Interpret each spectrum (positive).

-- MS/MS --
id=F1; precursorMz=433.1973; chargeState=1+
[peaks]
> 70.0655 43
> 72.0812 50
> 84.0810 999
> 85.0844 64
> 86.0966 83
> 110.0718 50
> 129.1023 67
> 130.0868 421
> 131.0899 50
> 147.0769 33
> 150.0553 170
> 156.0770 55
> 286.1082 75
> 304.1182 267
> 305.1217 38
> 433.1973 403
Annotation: Tentative formulas, best first: C22H29N2O7+ 0.51. If right, neutral C22H28N2O7, [M+H]+. Under C22H29N2O7+: assigned ions: 304.1182 C16H18NO5+, 286.1082 C16H16NO4+, 150.0553 C8H8NO2+, 130.0868 C6H12NO2+, 129.1023 C6H13N2O+, 86.0966 C5H12N+, 84.0810 C5H10N+, 72.0812 C4H10N+, 70.0655 C4H8N+. RT 27 s.

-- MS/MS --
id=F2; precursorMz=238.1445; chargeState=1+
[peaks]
> 70.0655 100 = C4H8N+
> 72.0812 152 = C4H10N+
> 81.0338 87 = C5H5O+
> 84.0810 141 = C5H10N+
> 85.0650 86 = C5H9O+
> 86.0966 132 = C5H12N+
> 87.0443 71 = C4H7O2+
> 89.0599 247
> 108.0809 274 = C7H10N+
> 129.1026 125
> 133.0862 74
> 136.0762 133 = C8H10NO+
> 182.0818 94 = C9H12NO3+ loss of C4H8
> 192.0662 101
> 192.1387 294 = C12H18NO+ loss of CH2O2
> 195.0926 79
> 220.0970 81
> 238.1441 999 = precursor
Annotation: Ion formula probably C13H20NO3+. RT 29 s.

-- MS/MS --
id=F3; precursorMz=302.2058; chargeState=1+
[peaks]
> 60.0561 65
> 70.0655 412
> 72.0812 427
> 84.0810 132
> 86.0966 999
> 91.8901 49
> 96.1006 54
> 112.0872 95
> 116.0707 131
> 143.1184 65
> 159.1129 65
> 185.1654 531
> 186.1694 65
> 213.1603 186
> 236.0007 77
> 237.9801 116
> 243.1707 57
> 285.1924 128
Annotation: Small ions: 159.1129 C7H15N2O2+, 116.0707 C5H10NO2+, 112.0872 C5H10N3+, 86.0966 C5H12N+, 84.0810 C5H10N+, 72.0812 C4H10N+, 70.0655 C4H8N+. Often a marker: 86.0966 (leucine or isoleucine immonium), 70.0655 (proline immonium); isomers are possible. RT 43 s.

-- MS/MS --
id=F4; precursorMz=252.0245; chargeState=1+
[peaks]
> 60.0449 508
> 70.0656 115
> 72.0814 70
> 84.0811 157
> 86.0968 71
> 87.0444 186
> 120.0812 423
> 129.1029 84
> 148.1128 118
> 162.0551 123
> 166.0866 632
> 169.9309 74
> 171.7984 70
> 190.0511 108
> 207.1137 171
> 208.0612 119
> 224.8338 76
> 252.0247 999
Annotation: Unassigned. RT 47 s.

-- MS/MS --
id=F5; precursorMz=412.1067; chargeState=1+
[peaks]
> 70.0656 78
> 86.0966 169
> 104.9526 51
> 120.0812 169
> 165.0550 999 = C9H9O3+
> 166.0582 69
> 167.0161 59 = C8H7O2S+
> 195.0119 122 = C9H7O3S+
> 197.0274 144 = C9H9O3S+
> 210.1131 57 = C11H16NO3+
> 213.0221 64 = C9H9O4S+
> 221.1287 144
> 252.7519 52
> 257.9777 54
> 359.0585 100 = C18H15O6S+ loss of 2 H2O + NH3
> 369.8376 64
> 377.0683 148
> 378.9007 52
Annotation: C18H22NO8S+; most likely C18H18O8S as [M+NH4]+. No structure assigned. RT 172 s.

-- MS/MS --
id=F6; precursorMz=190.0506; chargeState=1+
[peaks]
> 64.8988 33
> 69.0702 39
> 74.0936 36
> 81.0701 64
> 93.0331 37
> 105.0700 35
> 105.9632 85
> 119.0497 127 = C8H7O+ loss of C2HNO2
> 128.0197 282
> 137.1328 72
> 139.9825 40
> 145.1012 50
> 146.0302 37
> 162.0552 999 = C9H8NO2+ loss of CO
> 163.0587 109
> 167.9773 71
> 172.9562 40
> 190.0504 871 = precursor
Annotation: Ion formula probably C10H8NO3+. This ion alone may not settle the call. RT 179 s.

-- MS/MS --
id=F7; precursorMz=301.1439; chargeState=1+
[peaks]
> 107.0493 397 = C7H7O+
> 123.0443 999 = C7H7O2+
> 124.0478 91
> 133.0654 40
> 136.0398 666
> 137.0603 31
> 149.0600 31
> 154.0502 223
> 173.0966 106 = C12H13O+
> 180.1023 55
> 283.1330 80 = C18H19O3+ loss of H2O
Annotation: C18H21O4+; most likely C18H20O4 as [M+H]+. No structure assigned. RT 186 s.
Ranked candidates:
  15% Oc1cccc(CC2COCC2Cc2cc(O)ccc2O)c1 as [M+H]+ (in silico)
  4% 6-Hydroxyenterodiol, OCC(Cc1cccc(O)c1)C(CO)Cc1cc(O)ccc1O as [M+H-H2O]+
  81% other

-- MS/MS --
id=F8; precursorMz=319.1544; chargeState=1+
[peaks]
> 107.0493 96 = C7H7O+
> 123.0444 999 = C7H7O2+
> 124.0477 72
> 133.0655 36
> 147.0813 32
> 173.0965 170 = C12H13O+
> 283.1332 112 = C18H19O3+ loss of 2 H2O
Annotation: Tentatively 4-Hydroxyenterodiol, OCC(Cc1cccc(O)c1)C(CO)Cc1ccc(O)c(O)c1 or a related isomer (C18H22O5, [M+H]+). RT 186 s.

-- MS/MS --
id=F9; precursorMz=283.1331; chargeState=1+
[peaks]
> 71.9059 39
> 80.9480 87
> 84.0809 54
> 89.0598 138
> 95.0493 43 = C6H7O+
> 95.0855 45 = C7H11+
> 107.0494 232 = C7H7O+
> 114.0379 40
> 121.0652 48 = C8H9O+
> 123.0443 999 = C7H7O2+
> 124.0479 111
> 133.0651 150 = C9H9O+
> 133.0866 92
> 145.0650 75 = C10H9O+
> 173.0967 95 = C12H13O+
> 216.8879 40
> 252.9710 40
> 283.1331 254 = precursor
Annotation: [M+H]+ of C18H18O3; best candidate, uncertain: Oc1ccc(C2Oc3ccc(O)cc3C3CCCC32)cc1. RT 187 s.
Ranked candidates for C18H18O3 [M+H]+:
  58% Oc1ccc(C2Oc3ccc(O)cc3C3CCCC32)cc1
  7% 5,6,6a,7,8,12b-hexahydrobenzo[g]phenanthrene-2,3,10-triol, Oc1ccc2c(c1)CCC1CCc3cc(O)c(O)cc3C21
  6% Oc1cccc(C2Oc3ccc(O)cc3C3CCCC32)c1
  29% other

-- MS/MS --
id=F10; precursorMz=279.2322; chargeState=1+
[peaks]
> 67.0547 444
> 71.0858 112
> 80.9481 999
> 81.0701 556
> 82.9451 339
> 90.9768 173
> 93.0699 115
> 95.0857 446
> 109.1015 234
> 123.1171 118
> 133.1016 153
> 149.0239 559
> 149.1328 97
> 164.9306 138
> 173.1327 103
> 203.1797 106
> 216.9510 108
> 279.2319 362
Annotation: Ion formula C18H31O2+; adduct and structure open. RT 241 s.

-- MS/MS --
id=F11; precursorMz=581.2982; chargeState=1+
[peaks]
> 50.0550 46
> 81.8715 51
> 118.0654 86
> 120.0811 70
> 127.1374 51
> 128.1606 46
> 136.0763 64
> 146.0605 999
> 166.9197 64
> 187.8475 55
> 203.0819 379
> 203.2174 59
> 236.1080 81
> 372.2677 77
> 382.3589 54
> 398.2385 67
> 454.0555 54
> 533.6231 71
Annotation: Small ions: 136.0763 C8H10NO+, 120.0811 C8H10N+, 118.0654 C8H8N+. RT 263 s.

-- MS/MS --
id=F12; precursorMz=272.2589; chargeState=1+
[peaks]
> 57.0704 117 = C4H9+
> 68.0837 65
> 72.0811 238 = C4H10N+
> 90.0550 75 = C3H8NO2+
> 90.0915 951 = C4H12NO+
> 90.9768 999
> 95.0857 98 = C7H11+
> 97.0649 123 = C6H9O+
> 100.1120 85 = C6H14N+
> 109.1013 117 = C8H13+
> 110.0514 69
> 121.1014 112 = C9H13+
> 187.1404 68
> 204.9574 125
> 228.1970 121 = C13H26NO2+ loss of C3H8
> 239.1272 83
> 255.1232 80
> 272.2579 179 = precursor
Annotation: Ion formula probably C16H34NO2+. RT 317 s.

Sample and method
Organism: Homo sapiens
Mass spectrometer: Q Exactive
Preparation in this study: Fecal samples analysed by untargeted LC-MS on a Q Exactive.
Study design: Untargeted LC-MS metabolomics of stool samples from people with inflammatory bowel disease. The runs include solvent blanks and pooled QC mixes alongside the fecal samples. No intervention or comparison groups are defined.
Clinical group: inflammatory bowel disease
Material: feces
Dataset: IBD Stool Samples Metabolomics
Keywords: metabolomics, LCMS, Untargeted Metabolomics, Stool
